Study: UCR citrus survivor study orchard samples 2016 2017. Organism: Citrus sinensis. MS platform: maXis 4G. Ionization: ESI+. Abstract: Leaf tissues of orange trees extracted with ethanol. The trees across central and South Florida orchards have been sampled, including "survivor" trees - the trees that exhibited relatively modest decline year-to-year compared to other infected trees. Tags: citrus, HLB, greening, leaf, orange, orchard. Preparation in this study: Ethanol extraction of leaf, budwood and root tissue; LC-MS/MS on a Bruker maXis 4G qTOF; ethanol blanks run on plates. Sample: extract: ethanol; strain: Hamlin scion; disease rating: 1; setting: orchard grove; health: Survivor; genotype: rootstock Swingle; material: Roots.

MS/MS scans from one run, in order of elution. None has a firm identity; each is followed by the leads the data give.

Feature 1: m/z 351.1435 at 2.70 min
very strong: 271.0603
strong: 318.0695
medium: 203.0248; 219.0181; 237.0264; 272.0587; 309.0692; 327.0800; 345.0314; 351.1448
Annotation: Tentative composition C16H24NaO7+. A better scan would help confirm this.

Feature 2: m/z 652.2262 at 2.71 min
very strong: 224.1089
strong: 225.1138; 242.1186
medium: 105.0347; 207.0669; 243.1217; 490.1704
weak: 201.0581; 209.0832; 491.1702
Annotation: Tentative composition C30H38NO15+.

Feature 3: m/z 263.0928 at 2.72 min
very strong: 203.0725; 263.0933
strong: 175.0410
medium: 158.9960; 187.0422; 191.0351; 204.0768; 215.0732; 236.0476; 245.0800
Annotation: The ion is C14H15O5+. A better scan would help confirm this.

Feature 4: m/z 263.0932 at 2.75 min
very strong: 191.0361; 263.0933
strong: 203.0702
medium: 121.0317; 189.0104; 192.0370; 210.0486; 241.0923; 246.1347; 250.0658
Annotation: Tentative composition C14H15O5+.

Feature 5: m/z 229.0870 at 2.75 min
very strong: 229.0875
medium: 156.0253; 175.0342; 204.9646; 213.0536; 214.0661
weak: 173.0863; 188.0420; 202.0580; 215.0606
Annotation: The ion is C14H13O3+. A better scan would help confirm this.

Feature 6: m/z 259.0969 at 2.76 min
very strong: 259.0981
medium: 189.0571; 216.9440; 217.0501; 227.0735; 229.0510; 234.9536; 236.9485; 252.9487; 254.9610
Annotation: Tentative composition C15H15O4+.

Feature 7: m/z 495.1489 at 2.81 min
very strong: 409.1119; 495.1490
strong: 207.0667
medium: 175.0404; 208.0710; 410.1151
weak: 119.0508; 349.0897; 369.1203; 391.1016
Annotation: Likely COc1cc(C=CC(=O)OCC2OC(OC(C)(C)C(=O)O)C(O)C(O)C2O)cc(OC)c1O or a close isomer (C21H28O12, [M+Na]+). Likely class: Cinnamic acids and derivatives.
Candidates for C21H28O12 [M+Na]+, with the chance of each: 73% COc1cc(C=CC(=O)OCC2OC(OC(C)(C)C(=O)O)C(O)C(O)C2O)cc(OC)c1O | 27% none of these
Peak assignments: 207.0667 = C11H11O4+ | 349.0897 = C15H18NaO8+ | 369.1203 = C17H21O9+ | 495.1490 = C21H28NaO12+ precursor

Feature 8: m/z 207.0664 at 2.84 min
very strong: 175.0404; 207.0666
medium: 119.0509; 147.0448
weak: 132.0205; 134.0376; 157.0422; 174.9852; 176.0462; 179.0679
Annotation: The ion is C11H11O4+. A better scan would help confirm this.

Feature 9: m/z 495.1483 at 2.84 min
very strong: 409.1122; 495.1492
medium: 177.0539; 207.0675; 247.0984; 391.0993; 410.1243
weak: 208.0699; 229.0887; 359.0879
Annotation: Likely formula C21H28O12 ([M+Na]+, ion C21H28NaO12+). This ion alone may not settle the call.
Peak assignments: 177.0539 = C10H9O3+

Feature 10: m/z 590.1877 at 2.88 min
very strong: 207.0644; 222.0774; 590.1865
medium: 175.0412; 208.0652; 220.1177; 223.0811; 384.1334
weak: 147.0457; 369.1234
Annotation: Likely formula C28H31NO13 ([M+H]+, ion C28H32NO13+).
Peak assignments: 207.0644 = C11H11O4+ | 220.1177 = C9H18NO5+ | 222.0774 = C11H12NO4+ | 590.1865 = C28H32NO13+ precursor

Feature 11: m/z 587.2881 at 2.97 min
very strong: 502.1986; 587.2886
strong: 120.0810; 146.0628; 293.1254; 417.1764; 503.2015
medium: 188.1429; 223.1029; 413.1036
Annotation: Likely formula C33H38N4O6 ([M+H]+, ion C33H39N4O6+). A better scan would help confirm this.
Peak assignments: 120.0810 = C8H10N+ | 188.1429 = C13H18N+ | 223.1029 = C6H15N4O5+ | 413.1036 = C25H17O6+ | 417.1764 = C20H25N4O6+ | 502.1986 = C28H28N3O6+ (loss of C5H11N) | 587.2886 = C33H39N4O6+ precursor

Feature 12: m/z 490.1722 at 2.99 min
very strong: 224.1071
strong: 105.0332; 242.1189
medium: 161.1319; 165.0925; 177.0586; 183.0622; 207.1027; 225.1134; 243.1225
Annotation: Likely formula C24H27NO10 ([M+H]+, ion C24H28NO10+). A better scan would help confirm this.
Candidates for C24H27NO10 [M+H]+, with the chance of each: 14% O=C(O)CC(=O)OCC1OC(OC(CNC(=O)c2ccccc2)c2ccccc2)C(O)C(O)C1O (in silico) | 86% none of these
Peak assignments: 105.0332 = C7H5O+ | 161.1319 = C12H17+ | 207.1027 = C12H15O3+ | 224.1071 = C15H14NO+ | 242.1189 = C15H16NO2+

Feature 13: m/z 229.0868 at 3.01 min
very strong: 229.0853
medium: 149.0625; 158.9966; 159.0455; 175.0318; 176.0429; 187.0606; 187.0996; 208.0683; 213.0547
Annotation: The ion is C14H13O3+. A better scan would help confirm this.

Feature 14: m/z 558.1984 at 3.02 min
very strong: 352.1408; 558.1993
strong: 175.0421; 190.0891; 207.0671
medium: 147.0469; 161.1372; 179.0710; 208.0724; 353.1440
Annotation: Tentative composition C28H32NO11+. A better scan would help confirm this.
Peak assignments: 179.0710 = C10H11O3+ | 352.1408 = C17H22NO7+ | 558.1993 = C28H32NO11+ precursor

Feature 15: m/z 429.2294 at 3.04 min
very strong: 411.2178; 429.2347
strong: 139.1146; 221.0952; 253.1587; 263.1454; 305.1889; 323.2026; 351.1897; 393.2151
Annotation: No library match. Formula: undetermined. Neutral losses: H2O to 411.2178.

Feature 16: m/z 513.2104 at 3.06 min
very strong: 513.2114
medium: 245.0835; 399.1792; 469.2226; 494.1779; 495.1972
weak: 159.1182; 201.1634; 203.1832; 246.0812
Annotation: Tentative composition C26H34NaO9+. A better scan would help confirm this.

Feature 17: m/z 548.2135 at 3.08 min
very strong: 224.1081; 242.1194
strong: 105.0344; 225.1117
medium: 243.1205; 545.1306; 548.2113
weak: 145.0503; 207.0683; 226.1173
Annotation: Tentative composition C27H34NO11+. A better scan would help confirm this.
Candidates for C27H33NO11 [M+H]+, with the chance of each: 12% C=Cc1ccc(C=Nc2ccc(OC3OC(CO)C(OC4OC(CO)C(O)C(O)C4O)C(O)C3O)cc2)cc1 | 88% none of these
Peak assignments: 105.0344 = C7H5O+ | 145.0503 = C6H9O4+ | 224.1081 = C15H14NO+ | 242.1194 = C15H16NO2+ | 548.2113 = C27H34NO11+ precursor

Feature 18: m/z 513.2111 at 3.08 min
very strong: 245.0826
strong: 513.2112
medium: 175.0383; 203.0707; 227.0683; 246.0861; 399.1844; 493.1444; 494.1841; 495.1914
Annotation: Tentative composition C26H34NaO9+. A better scan would help confirm this.
Peak assignments: 175.0383 = C10H7O3+ | 203.0707 = C12H11O3+ | 245.0826 = C14H13O4+ | 513.2112 = C26H34NaO9+ precursor

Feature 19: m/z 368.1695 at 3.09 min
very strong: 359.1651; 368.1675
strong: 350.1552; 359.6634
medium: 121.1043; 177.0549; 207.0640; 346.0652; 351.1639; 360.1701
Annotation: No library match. Formula: undetermined.

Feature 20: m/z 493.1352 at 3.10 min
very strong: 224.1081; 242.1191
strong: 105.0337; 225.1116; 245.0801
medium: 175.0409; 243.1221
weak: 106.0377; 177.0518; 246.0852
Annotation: The ion is C23H25O12+. A better scan would help confirm this. Much of the strong signal is not assigned to this ion.

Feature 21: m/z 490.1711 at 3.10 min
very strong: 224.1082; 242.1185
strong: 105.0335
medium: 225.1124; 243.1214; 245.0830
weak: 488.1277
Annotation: Likely formula C24H27NO10 ([M+H]+, ion C24H28NO10+).
Candidates for C24H27NO10 [M+H]+, with the chance of each: 19% O=C(O)CC(=O)OCC1OC(OC(CNC(=O)c2ccccc2)c2ccccc2)C(O)C(O)C1O (in silico) | 81% none of these
Peak assignments: 105.0335 = C7H5O+ | 224.1082 = C15H14NO+ | 242.1185 = C15H16NO2+

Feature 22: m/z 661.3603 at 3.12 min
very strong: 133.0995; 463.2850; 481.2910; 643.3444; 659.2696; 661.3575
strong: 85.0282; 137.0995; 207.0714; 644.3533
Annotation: Tentative composition C36H53O11+. A better scan would help confirm this.

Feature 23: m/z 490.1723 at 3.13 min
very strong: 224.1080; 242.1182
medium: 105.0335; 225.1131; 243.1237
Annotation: Tentative composition C24H28NO10+.
Peak assignments: 105.0335 = C7H5O+ | 224.1080 = C15H14NO+ | 242.1182 = C15H16NO2+

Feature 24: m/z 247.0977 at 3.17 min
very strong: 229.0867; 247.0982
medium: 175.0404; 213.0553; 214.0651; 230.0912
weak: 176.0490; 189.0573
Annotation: Tentative composition C14H15O4+. A better scan would help confirm this.
Candidates for C14H14O4 [M+H]+, with the chance of each: 18% Marmesin, CC(C)(O)C1Cc2cc3ccc(=O)oc3cc2O1 | 12% CC1(C)Oc2ccc3ccc(=O)oc3c2CC1O | 12% Aegelinol, CC1(C)Oc2cc3oc(=O)ccc3cc2CC1O | 58% none of these
Peak assignments: 213.0553 = C13H9O3+ (loss of CH6O) | 229.0867 = C14H13O3+ (loss of H2O) | 247.0982 = C14H15O4+ precursor

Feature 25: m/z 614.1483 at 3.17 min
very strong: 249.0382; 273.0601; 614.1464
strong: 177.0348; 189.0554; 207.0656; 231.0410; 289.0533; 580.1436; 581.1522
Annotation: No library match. Tentative formulas, best first: C27H29NNaO14+ 0.10.

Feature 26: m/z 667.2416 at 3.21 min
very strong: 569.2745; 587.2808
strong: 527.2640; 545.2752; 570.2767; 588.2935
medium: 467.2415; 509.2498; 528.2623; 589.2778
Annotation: Tentative composition C30H44NaO13S+. A better scan would help confirm this.
Peak assignments: 545.2752 = C28H42NaO9+ | 569.2745 = C30H42NaO9+ (loss of H2O4S) | 587.2808 = C30H44NaO10+ (loss of SO3)

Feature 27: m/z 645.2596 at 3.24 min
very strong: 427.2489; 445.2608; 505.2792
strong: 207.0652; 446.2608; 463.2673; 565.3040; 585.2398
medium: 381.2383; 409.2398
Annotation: Likely formula C30H44O13S ([M+H]+, ion C30H45O13S+). A better scan would help confirm this.
Peak assignments: 207.0652 = C11H11O4+ | 463.2673 = C26H39O7+ | 565.3040 = C30H45O10+ (loss of SO3) | 585.2398 = C28H41O11S+ (loss of C2H4O2)

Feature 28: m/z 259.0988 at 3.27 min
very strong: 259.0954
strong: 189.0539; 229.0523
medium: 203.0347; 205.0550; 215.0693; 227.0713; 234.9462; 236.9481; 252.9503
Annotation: The ion is C15H15O4+. A better scan would help confirm this.

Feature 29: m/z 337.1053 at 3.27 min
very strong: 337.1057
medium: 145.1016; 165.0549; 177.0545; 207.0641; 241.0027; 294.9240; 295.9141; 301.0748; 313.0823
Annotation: Tentative composition C20H17O5+. A better scan would help confirm this.

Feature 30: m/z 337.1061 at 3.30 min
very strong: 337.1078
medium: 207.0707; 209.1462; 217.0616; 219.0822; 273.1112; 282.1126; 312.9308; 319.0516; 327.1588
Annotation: Tentative composition C20H17O5+. A better scan would help confirm this.

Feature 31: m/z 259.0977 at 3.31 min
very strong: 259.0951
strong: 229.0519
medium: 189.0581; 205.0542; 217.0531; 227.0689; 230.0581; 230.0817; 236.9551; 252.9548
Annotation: Tentative composition C15H15O4+.

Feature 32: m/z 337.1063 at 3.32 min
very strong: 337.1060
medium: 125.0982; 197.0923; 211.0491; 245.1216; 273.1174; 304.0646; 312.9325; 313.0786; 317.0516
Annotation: Tentative composition C20H17O5+. A better scan would help confirm this.

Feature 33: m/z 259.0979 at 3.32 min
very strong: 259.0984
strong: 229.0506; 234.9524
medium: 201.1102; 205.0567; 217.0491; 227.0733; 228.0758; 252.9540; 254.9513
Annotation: The ion is C15H15O4+. A better scan would help confirm this.

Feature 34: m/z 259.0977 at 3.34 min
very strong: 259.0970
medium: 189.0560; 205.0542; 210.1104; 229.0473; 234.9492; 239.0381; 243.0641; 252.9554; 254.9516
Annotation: The ion is C15H15O4+. A better scan would help confirm this.
